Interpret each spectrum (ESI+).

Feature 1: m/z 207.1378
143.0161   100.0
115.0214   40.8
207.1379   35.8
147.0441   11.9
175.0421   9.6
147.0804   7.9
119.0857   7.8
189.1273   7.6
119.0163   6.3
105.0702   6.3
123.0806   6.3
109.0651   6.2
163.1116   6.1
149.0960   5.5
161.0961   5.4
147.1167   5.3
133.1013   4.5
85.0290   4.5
Ion formula C13H19O2+; adduct and structure open. Some main peaks are unassigned, so the spectrum may be mixed. RT 360 s.

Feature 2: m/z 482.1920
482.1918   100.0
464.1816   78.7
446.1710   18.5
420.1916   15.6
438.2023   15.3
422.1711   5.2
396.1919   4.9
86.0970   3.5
C25H28N3O7+; most likely C25H27N3O7 as [M+H]+. No structure assigned. Class: Tetrapyrroles and derivatives. RT 336 s.
Peak formulas, by exact mass: 86.0970 C5H12N+ | 396.1919 C22H26N3O4+ | 420.1916 C24H26N3O4+ | 422.1711 C23H24N3O5+ | 438.2023 C24H28N3O5+ | 446.1710 C25H24N3O5+ | 464.1816 C25H26N3O6+ | 482.1918 C25H28N3O7+ (precursor)

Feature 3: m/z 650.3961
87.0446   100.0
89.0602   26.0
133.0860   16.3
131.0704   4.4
[M+NH4]+ of C28H56O15, probably CC(=O)OCCOCCOCCOCCOCCOCCOCCOCCOCCOCCOCCOCCOCCO. Class: Carboxylic acids and derivatives. RT 320 s.
Peak formulas, by exact mass: 87.0446 C4H7O2+ | 89.0602 C4H9O2+ | 131.0704 C6H11O3+
Ranked candidates for C28H56O15 [M+NH4]+: 0.75 CC(=O)OCCOCCOCCOCCOCCOCCOCCOCCOCCOCCOCCOCCOCCO | 0.25 something else

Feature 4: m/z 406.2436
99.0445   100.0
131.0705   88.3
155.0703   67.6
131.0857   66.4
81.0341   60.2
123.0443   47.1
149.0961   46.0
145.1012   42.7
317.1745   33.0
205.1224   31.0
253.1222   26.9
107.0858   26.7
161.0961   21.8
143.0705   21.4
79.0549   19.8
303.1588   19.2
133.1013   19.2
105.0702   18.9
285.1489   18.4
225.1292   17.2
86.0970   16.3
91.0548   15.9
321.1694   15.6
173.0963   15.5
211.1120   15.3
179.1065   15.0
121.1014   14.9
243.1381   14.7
Candidate ion formulas, none certain: C19H36NO8+ 0.64. If C19H36NO8+: main product ions: 321.1694 C18H25O5+, 317.1745 C19H25O4+, 303.1588 C18H23O4+, 243.1381 C16H19O2+, 211.1120 C15H15O+, 205.1224 C13H17O2+, 179.1065 C11H15O2+, 173.0963 C12H13O+, 161.0961 C11H13O+, 155.0703 C8H11O3+, 149.0961 C10H13O+, 143.0705 C7H11O3+, 131.0857 C10H11+, 131.0705 C6H11O3+, 123.0443 C7H7O2+, 107.0858 C8H11+, 105.0702 C8H9+, 99.0445 C5H7O2+, 91.0548 C7H7+, 81.0341 C5H5O+, 79.0549 C6H7+. RT 332 s.

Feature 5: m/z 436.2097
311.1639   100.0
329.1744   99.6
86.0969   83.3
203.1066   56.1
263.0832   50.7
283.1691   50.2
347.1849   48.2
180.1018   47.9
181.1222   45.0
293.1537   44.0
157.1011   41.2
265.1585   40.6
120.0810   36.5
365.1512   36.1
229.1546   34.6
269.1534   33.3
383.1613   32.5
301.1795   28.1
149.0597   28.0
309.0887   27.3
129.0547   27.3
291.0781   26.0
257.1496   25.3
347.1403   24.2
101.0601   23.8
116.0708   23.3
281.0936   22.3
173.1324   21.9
Likely calcium adduct ion: CaC17H36N2O8+. RT 356 s.

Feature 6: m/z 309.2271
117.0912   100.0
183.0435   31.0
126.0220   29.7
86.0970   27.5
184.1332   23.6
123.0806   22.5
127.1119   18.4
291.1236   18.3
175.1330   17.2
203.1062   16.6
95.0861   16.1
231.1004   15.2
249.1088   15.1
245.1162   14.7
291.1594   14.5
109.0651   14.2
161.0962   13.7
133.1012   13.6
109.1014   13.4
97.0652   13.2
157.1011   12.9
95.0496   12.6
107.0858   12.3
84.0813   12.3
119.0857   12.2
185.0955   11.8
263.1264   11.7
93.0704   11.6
By mass alone: 117.0912 C6H13O2+, 109.1014 C8H13+, 109.0651 C7H9O+, 107.0858 C8H11+, 97.0652 C6H9O+, 95.0861 C7H11+, 95.0496 C6H7O+, 93.0704 C7H9+, 86.0970 C5H12N+, 84.0813 C5H10N+. Often a marker: 86.0970 (leucine or isoleucine immonium); isomers are possible. RT 329 s.

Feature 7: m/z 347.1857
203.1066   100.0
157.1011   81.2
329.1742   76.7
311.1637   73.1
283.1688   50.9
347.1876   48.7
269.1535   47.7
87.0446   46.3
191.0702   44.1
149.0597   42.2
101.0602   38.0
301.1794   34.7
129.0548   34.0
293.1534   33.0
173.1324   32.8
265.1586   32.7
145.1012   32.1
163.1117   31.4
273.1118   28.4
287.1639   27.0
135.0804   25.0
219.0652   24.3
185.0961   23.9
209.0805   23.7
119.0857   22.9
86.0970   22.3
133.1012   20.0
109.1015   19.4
By mass alone: 173.1324 C13H17+, 163.1117 C11H15O+, 157.1011 C12H13+, 135.0804 C9H11O+, 129.0548 C6H9O3+, 119.0857 C9H11+, 109.1015 C8H13+, 101.0602 C5H9O2+, 87.0446 C4H7O2+, 86.0970 C5H12N+. Often a marker: 86.0970 (leucine or isoleucine immonium); isomers are possible. RT 326 s.

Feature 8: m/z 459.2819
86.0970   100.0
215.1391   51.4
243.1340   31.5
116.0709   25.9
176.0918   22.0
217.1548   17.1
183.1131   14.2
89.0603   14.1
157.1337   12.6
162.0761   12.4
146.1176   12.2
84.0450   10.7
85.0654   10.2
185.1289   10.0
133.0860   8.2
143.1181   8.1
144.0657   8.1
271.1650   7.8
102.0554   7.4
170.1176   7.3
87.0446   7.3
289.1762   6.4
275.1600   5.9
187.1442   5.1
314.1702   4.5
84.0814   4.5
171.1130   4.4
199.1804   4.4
Ion formula probably C21H39N4O7+. RT 306 s.
Peak formulas, by exact mass: 84.0450 C4H6NO+ | 84.0814 C5H10N+ | 85.0654 C5H9O+ | 86.0970 C5H12N+ | 87.0446 C4H7O2+ | 89.0603 C4H9O2+ | 102.0554 C4H8NO2+ | 116.0709 C5H10NO2+ | 143.1181 C7H15N2O+ | 144.0657 C6H10NO3+ | 146.1176 C7H16NO2+ | 157.1337 C8H17N2O+ | 162.0761 C6H12NO4+ | 170.1176 C9H16NO2+ | 171.1130 C8H15N2O2+ | 176.0918 C7H14NO4+ | 183.1131 C9H15N2O2+ | 185.1289 C9H17N2O2+ | 187.1442 C9H19N2O2+ | 199.1804 C11H23N2O+ | 215.1391 C10H19N2O3+ | 217.1548 C10H21N2O3+ | 243.1340 C11H19N2O4+ | 271.1650 C13H23N2O4+ | 275.1600 C12H23N2O5+ | 289.1762 C13H25N2O5+

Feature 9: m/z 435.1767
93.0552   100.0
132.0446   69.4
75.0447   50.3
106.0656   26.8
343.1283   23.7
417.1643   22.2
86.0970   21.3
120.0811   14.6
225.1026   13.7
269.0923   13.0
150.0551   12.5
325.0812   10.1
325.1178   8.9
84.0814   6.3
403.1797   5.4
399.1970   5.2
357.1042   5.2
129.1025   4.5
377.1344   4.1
C21H27N2O8+; most likely C21H26N2O8 as [M+H]+. No structure assigned. Class: Benzene and substituted derivatives. RT 325 s.
Peak formulas, by exact mass: 75.0447 C3H7O2+ | 84.0814 C5H10N+ | 86.0970 C5H12N+ | 93.0552 C3H9O3+ | 106.0656 C7H8N+ | 120.0811 C8H10N+ | 129.1025 C6H13N2O+ | 132.0446 C8H6NO+ | 150.0551 C8H8NO2+ | 225.1026 C14H13N2O+ | 269.0923 C15H13N2O3+ | 377.1344 C18H21N2O7+
Ranked candidates for C21H26N2O8 [M+H]+: 0.20 O=C(Nc1ccc(Cc2ccc(NC(=O)OCC(O)CO)cc2)cc1)OCC(O)CO (in silico) | 0.03 O=C(Nc1ccc(Cc2ccc(NC(=O)OC(CO)CO)cc2)cc1)OC(CO)CO | 0.77 something else

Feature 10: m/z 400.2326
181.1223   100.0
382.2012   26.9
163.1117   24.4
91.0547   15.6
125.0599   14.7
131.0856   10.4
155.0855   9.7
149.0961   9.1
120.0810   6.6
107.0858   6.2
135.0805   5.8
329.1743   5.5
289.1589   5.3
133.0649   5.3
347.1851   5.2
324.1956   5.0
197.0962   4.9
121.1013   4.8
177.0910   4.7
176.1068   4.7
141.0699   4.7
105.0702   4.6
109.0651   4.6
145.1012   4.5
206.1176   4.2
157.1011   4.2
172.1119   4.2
C20H34NO7+; most likely C20H30O7 as [M+NH4]+. No structure assigned. RT 323 s.
Peak formulas, by exact mass: 91.0547 C7H7+ | 105.0702 C8H9+ | 107.0858 C8H11+ | 109.0651 C7H9O+ | 125.0599 C7H9O2+ | 131.0856 C10H11+ | 133.0649 C9H9O+ | 135.0805 C9H11O+ | 141.0699 C11H9+ | 149.0961 C10H13O+ | 155.0855 C12H11+ | 157.1011 C12H13+ | 163.1117 C11H15O+ | 172.1119 C12H14N+ | 176.1068 C11H14NO+ | 177.0910 C11H13O2+ | 181.1223 C11H17O2+ | 197.0962 C14H13O+ | 206.1176 C12H16NO2+ | 329.1743 C20H25O4+ | 347.1851 C20H27O5+

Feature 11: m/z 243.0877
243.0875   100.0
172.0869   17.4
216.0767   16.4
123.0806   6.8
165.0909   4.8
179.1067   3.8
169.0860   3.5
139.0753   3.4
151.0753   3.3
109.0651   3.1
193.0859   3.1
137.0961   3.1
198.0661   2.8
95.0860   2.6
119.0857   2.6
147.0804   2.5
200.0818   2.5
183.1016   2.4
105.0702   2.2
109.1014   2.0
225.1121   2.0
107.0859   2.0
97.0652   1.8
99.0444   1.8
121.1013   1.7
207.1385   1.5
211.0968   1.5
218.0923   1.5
Likely lumichrome, Cc1cc2nc3[nH]c(=O)[nH]c(=O)c3nc2cc1C or a close isomer (C12H10N4O2, [M+H]+). RT 327 s.
Peak formulas, by exact mass: 99.0444 C5H7O2+ | 105.0702 C8H9+ | 119.0857 C9H11+ | 147.0804 C10H11O+ | 172.0869 C10H10N3+ | 198.0661 C11H8N3O+ | 200.0818 C11H10N3O+ | 216.0767 C11H10N3O2+ | 243.0875 C12H11N4O2+ (precursor)

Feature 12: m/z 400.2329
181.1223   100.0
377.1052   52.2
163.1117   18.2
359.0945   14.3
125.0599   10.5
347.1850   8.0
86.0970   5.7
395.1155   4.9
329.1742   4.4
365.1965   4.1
C20H34NO7+; most likely C20H30O7 as [M+NH4]+. No structure assigned. This scan alone may not settle the call. RT 350 s.
Peak formulas, by exact mass: 125.0599 C7H9O2+ | 163.1117 C11H15O+ | 181.1223 C11H17O2+ | 347.1850 C20H27O5+ | 365.1965 C20H29O6+

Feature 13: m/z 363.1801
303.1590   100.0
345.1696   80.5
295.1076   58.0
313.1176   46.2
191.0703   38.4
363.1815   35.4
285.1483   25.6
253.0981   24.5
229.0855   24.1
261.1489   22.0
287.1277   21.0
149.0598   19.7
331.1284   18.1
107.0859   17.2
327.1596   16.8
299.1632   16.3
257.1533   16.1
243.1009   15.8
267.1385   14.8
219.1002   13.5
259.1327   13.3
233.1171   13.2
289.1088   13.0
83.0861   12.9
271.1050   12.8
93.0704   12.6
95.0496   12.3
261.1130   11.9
Mass differences fit H2O to 345.1696, 2 H2O to 327.1596, C2H4O2 to 303.1590. By mass alone: 107.0859 C8H11+, 95.0496 C6H7O+, 93.0704 C7H9+, 83.0861 C6H11+. RT 348 s.

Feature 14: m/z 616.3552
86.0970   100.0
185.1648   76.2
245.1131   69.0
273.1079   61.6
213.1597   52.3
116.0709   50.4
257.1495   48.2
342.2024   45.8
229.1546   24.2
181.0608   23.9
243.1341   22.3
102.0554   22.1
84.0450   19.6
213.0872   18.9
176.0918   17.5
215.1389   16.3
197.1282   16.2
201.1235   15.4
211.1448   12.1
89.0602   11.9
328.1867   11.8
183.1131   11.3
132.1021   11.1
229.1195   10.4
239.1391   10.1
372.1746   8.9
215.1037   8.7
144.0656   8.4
By mass alone: 144.0656 C6H10NO3+, 132.1021 C6H14NO2+, 116.0709 C5H10NO2+, 102.0554 C4H8NO2+, 89.0602 C4H9O2+, 86.0970 C5H12N+, 84.0450 C4H6NO+. Often a marker: 86.0970 (leucine or isoleucine immonium), 84.0450 (glutamate or glutamine fragment); isomers are possible. RT 346 s.

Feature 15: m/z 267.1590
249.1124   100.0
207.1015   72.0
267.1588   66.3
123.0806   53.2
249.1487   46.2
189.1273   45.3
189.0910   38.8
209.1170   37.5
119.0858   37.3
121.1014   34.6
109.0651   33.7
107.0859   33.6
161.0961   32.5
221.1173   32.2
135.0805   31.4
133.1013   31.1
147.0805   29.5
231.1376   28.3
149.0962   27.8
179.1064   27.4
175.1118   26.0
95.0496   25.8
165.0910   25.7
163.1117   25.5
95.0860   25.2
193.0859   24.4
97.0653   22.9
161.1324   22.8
Ion formula C15H23O4+; adduct and structure open. RT 361 s.
Peak formulas, by exact mass: 95.0496 C6H7O+ | 95.0860 C7H11+ | 97.0653 C6H9O+ | 107.0859 C8H11+ | 109.0651 C7H9O+ | 119.0858 C9H11+ | 135.0805 C9H11O+ | 147.0805 C10H11O+ | 149.0962 C10H13O+ | 161.0961 C11H13O+ | 161.1324 C12H17+ | 163.1117 C11H15O+ | 165.0910 C10H13O2+ | 175.1118 C12H15O+ | 179.1064 C11H15O2+ | 189.0910 C12H13O2+ | 189.1273 C13H17O+ | 193.0859 C11H13O3+ | 207.1015 C12H15O3+ | 209.1170 C12H17O3+ | 221.1173 C13H17O3+ | 231.1376 C15H19O2+ | 249.1487 C15H21O3+ | 267.1588 C15H23O4+ (precursor)
Ranked candidates: 0.07 CC1=COC2OC3(C)CCC4C(C)CCC1C24OO3 as [M+H]+ | 0.05 Dihydroartemisinin, CC1CCC2C(C)C(O)OC3OC4(C)CCC1C32OO4 as [M+H-H2O]+ | 0.88 something else

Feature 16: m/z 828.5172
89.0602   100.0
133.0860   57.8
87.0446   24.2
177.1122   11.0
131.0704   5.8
[M+NH4]+ of C36H74O19, probably OCCOCCOCCOCCOCCOCCOCCOCCOCCOCCOCCOCCOCCOCCOCCOCCOCCOCCO. Class: Organooxygen compounds. RT 310 s.
Peak formulas, by exact mass: 87.0446 C4H7O2+ | 89.0602 C4H9O2+ | 131.0704 C6H11O3+ | 177.1122 C8H17O4+
Ranked candidates for C36H74O19 [M+NH4]+: 0.70 OCCOCCOCCOCCOCCOCCOCCOCCOCCOCCOCCOCCOCCOCCOCCOCCOCCOCCO | 0.30 something else

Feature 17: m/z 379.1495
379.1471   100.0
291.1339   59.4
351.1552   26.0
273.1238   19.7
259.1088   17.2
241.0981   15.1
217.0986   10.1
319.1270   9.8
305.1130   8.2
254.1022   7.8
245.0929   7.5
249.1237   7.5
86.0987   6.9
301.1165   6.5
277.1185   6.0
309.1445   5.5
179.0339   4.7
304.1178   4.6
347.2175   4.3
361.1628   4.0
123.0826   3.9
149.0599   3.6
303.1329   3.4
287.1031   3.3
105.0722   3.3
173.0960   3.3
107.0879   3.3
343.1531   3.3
Candidate ion formulas, none certain: C18H23N2O7+ 0.52. Top candidate: [M+H]+ of C18H22N2O7. If C18H23N2O7+: fragments: 351.1552 C17H23N2O6+, 309.1445 C15H21N2O5+, 305.1130 C15H17N2O5+, 304.1178 C16H18NO5+, 291.1339 C15H19N2O4+, 287.1031 C15H15N2O4+, 277.1185 C14H17N2O4+, 273.1238 C15H17N2O3+, 259.1088 C14H15N2O3+, 254.1022 C12H16NO5+, 249.1237 C13H17N2O3+, 245.0929 C13H13N2O3+, 241.0981 C14H13N2O2+, 179.0339 C9H7O4+, 173.0960 C12H13O+, 149.0599 C9H9O2+. Mass differences fit CO to 351.1552. RT 361 s.

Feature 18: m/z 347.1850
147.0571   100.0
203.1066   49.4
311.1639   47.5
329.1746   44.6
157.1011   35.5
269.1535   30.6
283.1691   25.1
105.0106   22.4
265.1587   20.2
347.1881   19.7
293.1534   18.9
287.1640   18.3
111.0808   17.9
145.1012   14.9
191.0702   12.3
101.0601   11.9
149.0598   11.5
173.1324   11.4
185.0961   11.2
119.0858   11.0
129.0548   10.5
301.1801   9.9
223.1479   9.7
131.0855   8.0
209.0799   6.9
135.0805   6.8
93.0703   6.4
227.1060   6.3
Ion formula C20H27O5+; adduct and structure open. RT 359 s.
Peak formulas, by exact mass: 93.0703 C7H9+ | 101.0601 C5H9O2+ | 111.0808 C7H11O+ | 119.0858 C9H11+ | 129.0548 C6H9O3+ | 131.0855 C10H11+ | 135.0805 C9H11O+ | 157.1011 C12H13+ | 173.1324 C13H17+ | 185.0961 C13H13O+ | 191.0702 C11H11O3+ | 203.1066 C13H15O2+ | 223.1479 C17H19+ | 265.1587 C19H21O+ | 269.1535 C18H21O2+ | 283.1691 C19H23O2+ | 287.1640 C18H23O3+ | 293.1534 C20H21O2+ | 301.1801 C19H25O3+ | 311.1639 C20H23O3+ | 329.1746 C20H25O4+ | 347.1881 C20H27O5+ (precursor)

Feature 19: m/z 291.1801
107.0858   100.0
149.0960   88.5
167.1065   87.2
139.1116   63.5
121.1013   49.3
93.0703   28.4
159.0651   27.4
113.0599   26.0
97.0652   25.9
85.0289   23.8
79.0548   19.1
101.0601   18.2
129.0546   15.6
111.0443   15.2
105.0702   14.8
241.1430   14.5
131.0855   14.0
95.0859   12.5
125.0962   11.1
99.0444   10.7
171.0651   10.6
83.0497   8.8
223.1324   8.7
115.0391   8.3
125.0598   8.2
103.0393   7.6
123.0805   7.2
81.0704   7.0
C14H27O6+; most likely C14H26O6 as [M+H]+. No structure assigned. RT 335 s.
Peak formulas, by exact mass: 79.0548 C6H7+ | 81.0704 C6H9+ | 83.0497 C5H7O+ | 85.0289 C4H5O2+ | 93.0703 C7H9+ | 95.0859 C7H11+ | 97.0652 C6H9O+ | 99.0444 C5H7O2+ | 101.0601 C5H9O2+ | 103.0393 C4H7O3+ | 105.0702 C8H9+ | 107.0858 C8H11+ | 111.0443 C6H7O2+ | 113.0599 C6H9O2+ | 115.0391 C5H7O3+ | 125.0598 C7H9O2+ | 125.0962 C8H13O+ | 129.0546 C6H9O3+ | 131.0855 C10H11+ | 139.1116 C9H15O+ | 149.0960 C10H13O+ | 159.0651 C7H11O4+ | 223.1324 C13H19O3+ | 241.1430 C13H21O4+

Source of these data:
Source given for the study: environmental samples
Mass spectrometer: Q Exactive
This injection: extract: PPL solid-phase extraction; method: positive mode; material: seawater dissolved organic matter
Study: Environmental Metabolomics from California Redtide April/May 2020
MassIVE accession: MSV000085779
